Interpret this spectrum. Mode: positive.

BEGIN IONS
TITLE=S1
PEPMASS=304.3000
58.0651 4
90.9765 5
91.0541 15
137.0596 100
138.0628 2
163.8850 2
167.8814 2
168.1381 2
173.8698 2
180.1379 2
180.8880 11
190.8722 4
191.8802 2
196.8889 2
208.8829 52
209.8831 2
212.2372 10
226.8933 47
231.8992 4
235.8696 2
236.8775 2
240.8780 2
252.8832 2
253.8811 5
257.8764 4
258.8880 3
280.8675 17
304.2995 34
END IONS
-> Ion formula C21H38N+; adduct and structure open. A better scan would help confirm this. Some main peaks are unassigned, so the spectrum may be mixed. Observed at 8.7 min.

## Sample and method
MS platform: Orbitrap Fusion Lumos
Run type: pooled QC
Method: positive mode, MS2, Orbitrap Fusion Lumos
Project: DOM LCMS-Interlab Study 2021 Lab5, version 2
